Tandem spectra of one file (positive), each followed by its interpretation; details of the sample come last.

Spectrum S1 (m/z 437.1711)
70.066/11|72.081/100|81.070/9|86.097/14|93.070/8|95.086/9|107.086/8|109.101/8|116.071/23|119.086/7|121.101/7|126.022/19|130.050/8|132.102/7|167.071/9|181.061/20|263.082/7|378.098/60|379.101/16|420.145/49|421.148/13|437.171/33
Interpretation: Ranked ion formulas (unconfirmed): C24H25N2O6+ (score 0.80, explains 85%); C16H29N4O8S+ (score 0.17, explains 91%). Under C24H25N2O6+: fragment formulas: 420.145 C24H22NO6+, 378.098 C21H16NO6+, 263.082 C16H11N2O2+, 181.061 C8H9N2O3+, 167.071 C9H11O3+, 132.102 C6H14NO2+, 130.050 C5H8NO3+, 119.086 C9H11+, 116.071 C5H10NO2+, 109.101 C8H13+, 107.086 C8H11+, 95.086 C7H11+, 93.070 C7H9+, 86.097 C5H12N+, 81.070 C6H9+, 72.081 C4H10N+, 70.066 C4H8N+. Neutral losses: NH3 to 420.145, C3H9N to 378.098. tR 3.0 min.

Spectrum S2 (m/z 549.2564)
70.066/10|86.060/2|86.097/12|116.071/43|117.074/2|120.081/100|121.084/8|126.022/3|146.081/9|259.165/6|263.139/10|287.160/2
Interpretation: Tentative composition C26H37N4O9+. tR 3.0 min.
Fragment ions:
  m/z 70.066 C4H8N+
  m/z 86.097 C5H12N+
  m/z 116.071 C5H10NO2+
  m/z 120.081 C8H10N+
  m/z 146.081 C6H12NO3+
  m/z 259.165 C12H23N2O4+
  m/z 263.139 C14H19N2O3+

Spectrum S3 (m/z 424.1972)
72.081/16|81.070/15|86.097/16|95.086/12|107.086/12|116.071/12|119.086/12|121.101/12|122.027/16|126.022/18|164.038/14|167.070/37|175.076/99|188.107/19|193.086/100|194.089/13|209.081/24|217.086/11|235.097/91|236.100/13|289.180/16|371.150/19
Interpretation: Tentative composition C21H30NO8+. tR 3.0 min.
Fragment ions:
  m/z 81.070 C6H9+
  m/z 95.086 C7H11+
  m/z 107.086 C8H11+
  m/z 119.086 C9H11+
  m/z 167.070 C9H11O3+
  m/z 175.076 C11H11O2+
  m/z 188.107 C12H14NO+
  m/z 193.086 C11H13O3+
  m/z 209.081 C11H13O4+
  m/z 217.086 C13H13O3+
  m/z 235.097 C13H15O4+
  m/z 289.180 C18H25O3+
  m/z 371.150 C21H23O6+

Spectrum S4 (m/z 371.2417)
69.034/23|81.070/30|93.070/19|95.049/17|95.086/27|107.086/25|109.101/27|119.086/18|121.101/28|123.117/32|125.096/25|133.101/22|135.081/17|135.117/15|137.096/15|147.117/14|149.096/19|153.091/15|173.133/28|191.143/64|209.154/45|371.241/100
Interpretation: Low-mass fragments fit 173.133 C13H17+, 153.091 C9H13O2+, 149.096 C10H13O+, 147.117 C11H15+, 137.096 C9H13O+, 135.117 C10H15+, 135.081 C9H11O+, 125.096 C8H13O+, 123.117 C9H15+, 119.086 C9H11+, 109.101 C8H13+, 107.086 C8H11+, 95.086 C7H11+, 95.049 C6H7O+, 93.070 C7H9+, 81.070 C6H9+, 69.034 C4H5O+. tR 3.0 min.

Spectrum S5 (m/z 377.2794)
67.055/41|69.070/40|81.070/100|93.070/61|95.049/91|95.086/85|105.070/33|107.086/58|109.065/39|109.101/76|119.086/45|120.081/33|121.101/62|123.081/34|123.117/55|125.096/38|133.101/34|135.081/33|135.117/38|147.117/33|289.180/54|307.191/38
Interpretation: Tentative composition C22H37N2O3+. This ion alone may not settle the call. tR 3.0 min.
Fragment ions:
  m/z 67.055 C5H7+
  m/z 69.070 C5H9+
  m/z 81.070 C6H9+
  m/z 93.070 C7H9+
  m/z 95.049 C6H7O+
  m/z 95.086 C7H11+
  m/z 105.070 C8H9+
  m/z 107.086 C8H11+
  m/z 109.065 C7H9O+
  m/z 109.101 C8H13+
  m/z 119.086 C9H11+
  m/z 120.081 C8H10N+
  m/z 123.081 C8H11O+
  m/z 123.117 C9H15+
  m/z 125.096 C8H13O+
  m/z 135.081 C9H11O+
  m/z 135.117 C10H15+
  m/z 147.117 C11H15+
  m/z 289.180 C18H25O3+

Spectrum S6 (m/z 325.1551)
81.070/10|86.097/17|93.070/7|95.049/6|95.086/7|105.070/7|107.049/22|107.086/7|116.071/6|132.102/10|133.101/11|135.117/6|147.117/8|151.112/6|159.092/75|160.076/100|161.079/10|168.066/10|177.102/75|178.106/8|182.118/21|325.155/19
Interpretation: [M+H]+ of C19H20N2O3; best candidate, uncertain: O=C(CCc1ccc(O)cc1)NCCc1c[nH]c2ccc(O)cc12. tR 3.0 min.
Fragment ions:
  m/z 81.070 C6H9+
  m/z 86.097 C5H12N+
  m/z 93.070 C7H9+
  m/z 95.049 C6H7O+
  m/z 95.086 C7H11+
  m/z 105.070 C8H9+
  m/z 107.049 C7H7O+
  m/z 107.086 C8H11+
  m/z 116.071 C5H10NO2+
  m/z 132.102 C6H14NO2+
  m/z 135.117 C10H15+
  m/z 147.117 C11H15+
  m/z 151.112 C10H15O+
  m/z 159.092 C10H11N2+
  m/z 160.076 C10H10NO+
  m/z 168.066 C8H10NO3+
  m/z 177.102 C10H13N2O+
  m/z 182.118 C10H16NO2+
  m/z 325.155 C19H21N2O3+ (precursor)
Candidates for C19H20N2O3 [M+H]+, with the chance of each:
  0.56 O=C(CCc1ccc(O)cc1)NCCc1c[nH]c2ccc(O)cc12
  0.44 something else

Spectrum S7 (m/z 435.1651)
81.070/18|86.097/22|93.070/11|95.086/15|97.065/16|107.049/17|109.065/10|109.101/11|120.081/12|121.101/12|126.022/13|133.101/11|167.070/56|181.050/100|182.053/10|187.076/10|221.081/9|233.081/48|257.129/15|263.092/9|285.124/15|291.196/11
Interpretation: Low-mass fragments fit 167.070 C9H11O3+, 120.081 C8H10N+, 109.101 C8H13+, 109.065 C7H9O+, 107.049 C7H7O+, 97.065 C6H9O+, 95.086 C7H11+, 93.070 C7H9+, 86.097 C5H12N+, 81.070 C6H9+. tR 3.0 min.

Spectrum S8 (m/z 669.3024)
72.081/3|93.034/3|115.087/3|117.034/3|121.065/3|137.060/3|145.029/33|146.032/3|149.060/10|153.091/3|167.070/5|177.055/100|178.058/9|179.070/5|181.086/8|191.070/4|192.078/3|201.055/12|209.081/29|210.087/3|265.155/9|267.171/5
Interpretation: Tentative composition C35H45N2O11+. tR 3.0 min.
Fragment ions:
  m/z 145.029 C9H5O2+
  m/z 149.060 C9H9O2+
  m/z 167.070 C9H11O3+
  m/z 177.055 C10H9O3+
  m/z 179.070 C10H11O3+
  m/z 181.086 C10H13O3+
  m/z 201.055 C12H9O3+
  m/z 209.081 C11H13O4+
  m/z 265.155 C14H21N2O3+
  m/z 267.171 C14H23N2O3+

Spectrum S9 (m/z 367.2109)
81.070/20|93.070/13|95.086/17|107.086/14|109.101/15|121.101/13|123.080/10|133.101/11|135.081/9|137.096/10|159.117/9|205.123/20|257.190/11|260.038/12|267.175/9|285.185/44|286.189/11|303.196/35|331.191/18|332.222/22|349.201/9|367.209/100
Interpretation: Neutral losses: H2O to 349.201, 2 H2O to 331.191, CH2O2 + H2O to 303.196. Low-mass fragments fit 159.117 C12H15+, 137.096 C9H13O+, 135.081 C9H11O+, 123.080 C8H11O+, 109.101 C8H13+, 107.086 C8H11+, 95.086 C7H11+, 93.070 C7H9+, 81.070 C6H9+. tR 3.0 min.

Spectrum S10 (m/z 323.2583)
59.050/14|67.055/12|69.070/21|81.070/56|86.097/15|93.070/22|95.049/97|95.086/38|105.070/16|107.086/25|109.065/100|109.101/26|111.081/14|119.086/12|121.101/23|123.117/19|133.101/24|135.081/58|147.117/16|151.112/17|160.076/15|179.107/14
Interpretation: Low-mass fragments fit 151.112 C10H15O+, 147.117 C11H15+, 135.081 C9H11O+, 123.117 C9H15+, 119.086 C9H11+, 111.081 C7H11O+, 109.101 C8H13+, 109.065 C7H9O+, 107.086 C8H11+, 105.070 C8H9+, 95.086 C7H11+, 95.049 C6H7O+, 93.070 C7H9+, 86.097 C5H12N+, 81.070 C6H9+, 69.070 C5H9+, 67.055 C5H7+, 59.050 C3H7O+. tR 3.0 min.

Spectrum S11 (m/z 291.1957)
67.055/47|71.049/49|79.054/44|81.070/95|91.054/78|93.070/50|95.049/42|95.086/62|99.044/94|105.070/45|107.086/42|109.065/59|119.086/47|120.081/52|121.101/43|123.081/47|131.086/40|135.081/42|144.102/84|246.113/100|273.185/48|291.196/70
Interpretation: Neutral losses: H2O to 273.185. Low-mass fragments fit 135.081 C9H11O+, 131.086 C10H11+, 123.081 C8H11O+, 119.086 C9H11+, 109.065 C7H9O+, 107.086 C8H11+, 105.070 C8H9+, 99.044 C5H7O2+, 95.086 C7H11+, 95.049 C6H7O+, 93.070 C7H9+, 91.054 C7H7+, 81.070 C6H9+, 79.054 C6H7+, 71.049 C4H7O+, 67.055 C5H7+. tR 3.0 min.

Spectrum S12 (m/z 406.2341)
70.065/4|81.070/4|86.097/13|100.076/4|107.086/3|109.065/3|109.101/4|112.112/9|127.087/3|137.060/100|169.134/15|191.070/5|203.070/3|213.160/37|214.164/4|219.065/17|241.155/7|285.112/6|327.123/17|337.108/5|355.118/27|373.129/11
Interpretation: Likely formula C21H31N3O5 ([M+H]+, ion C21H32N3O5+). A better scan would help confirm this. tR 3.0 min.
Fragment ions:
  m/z 86.097 C5H12N+
  m/z 112.112 C7H14N+
  m/z 137.060 C8H9O2+
  m/z 169.134 C9H17N2O+
  m/z 191.070 C11H11O3+
  m/z 213.160 C11H21N2O2+
  m/z 219.065 C12H11O4+
  m/z 241.155 C12H21N2O3+

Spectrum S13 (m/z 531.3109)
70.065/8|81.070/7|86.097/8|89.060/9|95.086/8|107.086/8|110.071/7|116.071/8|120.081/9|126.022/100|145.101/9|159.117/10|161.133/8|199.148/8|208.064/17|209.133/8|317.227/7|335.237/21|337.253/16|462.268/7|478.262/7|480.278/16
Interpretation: Likely formula C26H43NO7S ([M+NH4]+, ion C26H47N2O7S+). A better scan would help confirm this. tR 3.1 min.
Fragment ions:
  m/z 70.065 C4H8N+
  m/z 81.070 C6H9+
  m/z 86.097 C5H12N+
  m/z 95.086 C7H11+
  m/z 107.086 C8H11+
  m/z 116.071 C5H10NO2+
  m/z 120.081 C8H10N+
  m/z 126.022 C2H8NO3S+
  m/z 145.101 C11H13+
  m/z 159.117 C12H15+
  m/z 161.133 C12H17+
  m/z 199.148 C15H19+
  m/z 208.064 C7H14NO4S+
  m/z 478.262 C26H40NO5S+
Candidates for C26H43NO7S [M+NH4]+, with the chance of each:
  0.15 7-oxo-taurodeoxycholate, CC(CCC(=O)NCCS(=O)(=O)O)C1CCC2C3C(=O)CC4CC(O)CCC4(C)C3CC(O)C12C
  0.08 CC(CCC(=O)NCCS(=O)(=O)O)C1CCC2C3C(=O)C(O)C4CC(O)CCC4(C)C3CCC12C (in silico)
  0.77 something else

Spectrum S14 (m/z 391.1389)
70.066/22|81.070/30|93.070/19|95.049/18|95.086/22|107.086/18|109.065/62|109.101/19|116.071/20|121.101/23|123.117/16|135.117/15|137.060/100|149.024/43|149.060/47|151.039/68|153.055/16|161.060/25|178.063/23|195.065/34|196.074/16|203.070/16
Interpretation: Low-mass fragments fit 153.055 C8H9O3+, 137.060 C8H9O2+, 135.117 C10H15+, 123.117 C9H15+, 116.071 C5H10NO2+, 109.101 C8H13+, 109.065 C7H9O+, 107.086 C8H11+, 95.086 C7H11+, 95.049 C6H7O+, 93.070 C7H9+, 81.070 C6H9+, 70.066 C4H8N+. tR 3.1 min.

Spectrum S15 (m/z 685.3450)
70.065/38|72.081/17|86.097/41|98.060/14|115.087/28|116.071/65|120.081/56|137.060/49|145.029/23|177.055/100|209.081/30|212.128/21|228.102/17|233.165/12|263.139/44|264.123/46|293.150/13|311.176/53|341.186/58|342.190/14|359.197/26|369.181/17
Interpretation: Tentative composition C35H49N4O10+. tR 3.1 min.
Fragment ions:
  m/z 70.065 C4H8N+
  m/z 72.081 C4H10N+
  m/z 86.097 C5H12N+
  m/z 98.060 C5H8NO+
  m/z 115.087 C5H11N2O+
  m/z 116.071 C5H10NO2+
  m/z 120.081 C8H10N+
  m/z 137.060 C8H9O2+
  m/z 145.029 C9H5O2+
  m/z 177.055 C10H9O3+
  m/z 209.081 C11H13O4+
  m/z 212.128 C11H18NO3+
  m/z 228.102 C14H14NO2+
  m/z 233.165 C14H21N2O+
  m/z 263.139 C14H19N2O3+
  m/z 264.123 C14H18NO4+
  m/z 293.150 C15H21N2O4+
  m/z 311.176 C19H23N2O2+
  m/z 341.186 C20H25N2O3+
  m/z 359.197 C20H27N2O4+
  m/z 369.181 C21H25N2O4+

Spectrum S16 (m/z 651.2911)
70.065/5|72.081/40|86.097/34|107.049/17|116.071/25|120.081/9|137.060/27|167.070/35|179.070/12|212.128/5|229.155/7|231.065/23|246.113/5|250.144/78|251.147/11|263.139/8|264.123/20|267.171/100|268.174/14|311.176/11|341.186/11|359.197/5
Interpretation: Tentative composition C35H43N2O10+. This ion alone may not settle the call. tR 3.1 min.
Fragment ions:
  m/z 70.065 C4H8N+
  m/z 72.081 C4H10N+
  m/z 86.097 C5H12N+
  m/z 107.049 C7H7O+
  m/z 116.071 C5H10NO2+
  m/z 120.081 C8H10N+
  m/z 137.060 C8H9O2+
  m/z 167.070 C9H11O3+
  m/z 179.070 C10H11O3+
  m/z 212.128 C11H18NO3+
  m/z 229.155 C11H21N2O3+
  m/z 231.065 C13H11O4+
  m/z 246.113 C14H16NO3+
  m/z 250.144 C14H20NO3+
  m/z 263.139 C14H19N2O3+
  m/z 264.123 C14H18NO4+
  m/z 267.171 C14H23N2O3+
  m/z 311.176 C19H23N2O2+
  m/z 341.186 C20H25N2O3+
  m/z 359.197 C20H27N2O4+

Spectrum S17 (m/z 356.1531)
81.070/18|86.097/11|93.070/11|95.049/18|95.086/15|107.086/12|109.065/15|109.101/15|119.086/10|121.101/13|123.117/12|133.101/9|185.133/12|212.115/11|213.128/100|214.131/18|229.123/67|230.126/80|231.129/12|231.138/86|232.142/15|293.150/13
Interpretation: Low-mass fragments fit 123.117 C9H15+, 119.086 C9H11+, 109.101 C8H13+, 109.065 C7H9O+, 107.086 C8H11+, 95.086 C7H11+, 95.049 C6H7O+, 93.070 C7H9+, 86.097 C5H12N+, 81.070 C6H9+. tR 3.1 min.

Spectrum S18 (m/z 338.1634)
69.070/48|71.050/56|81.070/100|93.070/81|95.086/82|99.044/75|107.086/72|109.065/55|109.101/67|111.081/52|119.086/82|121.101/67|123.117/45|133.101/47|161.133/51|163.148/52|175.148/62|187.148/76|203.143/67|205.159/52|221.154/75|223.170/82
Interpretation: Tentative composition C14H28NO6S+. This spectrum alone may not be enough to confirm it. tR 3.1 min.
Fragment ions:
  m/z 69.070 C5H9+
  m/z 71.050 C4H7O+
  m/z 81.070 C6H9+
  m/z 93.070 C7H9+
  m/z 95.086 C7H11+
  m/z 99.044 C5H7O2+
  m/z 107.086 C8H11+
  m/z 109.065 C7H9O+
  m/z 109.101 C8H13+
  m/z 111.081 C7H11O+
  m/z 119.086 C9H11+
  m/z 123.117 C9H15+
  m/z 161.133 C12H17+
  m/z 163.148 C12H19+
  m/z 175.148 C13H19+
Candidates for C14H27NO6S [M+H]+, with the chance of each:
  0.10 O=C(O)CCCCCCCCCCC(=O)NCCS(=O)(=O)O (in silico)
  0.90 something else

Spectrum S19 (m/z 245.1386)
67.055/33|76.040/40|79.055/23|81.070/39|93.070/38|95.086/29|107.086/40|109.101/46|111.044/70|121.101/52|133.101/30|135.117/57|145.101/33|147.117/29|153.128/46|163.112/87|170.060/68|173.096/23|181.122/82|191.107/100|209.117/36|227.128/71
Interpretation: Neutral losses: H2O to 227.128, 2 H2O to 209.117, 3 H2O to 191.107, CH2O2 + H2O to 181.122. Low-mass fragments fit 153.128 C10H17O+, 135.117 C10H15+, 111.044 C6H7O2+, 109.101 C8H13+, 107.086 C8H11+, 95.086 C7H11+, 93.070 C7H9+, 81.070 C6H9+, 79.055 C6H7+, 67.055 C5H7+. tR 3.1 min.

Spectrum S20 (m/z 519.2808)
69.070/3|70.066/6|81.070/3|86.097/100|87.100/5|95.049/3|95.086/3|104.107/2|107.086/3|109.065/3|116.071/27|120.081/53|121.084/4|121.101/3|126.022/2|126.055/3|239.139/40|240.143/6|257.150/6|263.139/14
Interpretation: Tentative composition C26H39N4O7+. Likely class: Carboxylic acids and derivatives. tR 3.1 min.
Fragment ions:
  m/z 70.066 C4H8N+
  m/z 86.097 C5H12N+
  m/z 116.071 C5H10NO2+
  m/z 120.081 C8H10N+
  m/z 239.139 C12H19N2O3+
  m/z 257.150 C12H21N2O4+
  m/z 263.139 C14H19N2O3+

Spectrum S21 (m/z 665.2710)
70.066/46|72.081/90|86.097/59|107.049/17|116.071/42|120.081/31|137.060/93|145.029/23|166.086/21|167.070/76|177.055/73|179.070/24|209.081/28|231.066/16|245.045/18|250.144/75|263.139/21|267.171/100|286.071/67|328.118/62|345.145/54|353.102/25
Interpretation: Ranked ion formulas (unconfirmed): C35H41N2O11+ (score 0.26, explains 100%). Low-mass fragments fit 167.070 C9H11O3+, 137.060 C8H9O2+, 120.081 C8H10N+, 116.071 C5H10NO2+, 107.049 C7H7O+, 86.097 C5H12N+, 72.081 C4H10N+, 70.066 C4H8N+. tR 3.1 min.

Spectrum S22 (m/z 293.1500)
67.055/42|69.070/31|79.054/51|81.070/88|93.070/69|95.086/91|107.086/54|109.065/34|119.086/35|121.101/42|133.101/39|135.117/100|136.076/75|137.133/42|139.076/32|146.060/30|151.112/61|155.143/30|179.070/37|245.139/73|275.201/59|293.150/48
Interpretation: Tentative composition C15H21N2O4+. This ion alone may not settle the call. tR 3.1 min.
Fragment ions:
  m/z 67.055 C5H7+
  m/z 69.070 C5H9+
  m/z 79.054 C6H7+
  m/z 81.070 C6H9+
  m/z 93.070 C7H9+
  m/z 95.086 C7H11+
  m/z 107.086 C8H11+
  m/z 109.065 C7H9O+
  m/z 119.086 C9H11+
  m/z 135.117 C10H15+
  m/z 136.076 C8H10NO+
  m/z 137.133 C10H17+
  m/z 139.076 C8H11O2+
  m/z 146.060 C9H8NO+
  m/z 151.112 C10H15O+
  m/z 179.070 C10H11O3+
  m/z 293.150 C15H21N2O4+ (precursor)

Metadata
Species: Mus musculus
Acquired on: Q Exactive
Material: feces
Method: C18 positive mode DDA Q Exactive
Data set: Maternal Infant Mouse Antibiotics
Keywords: antibiotics, milk
MassIVE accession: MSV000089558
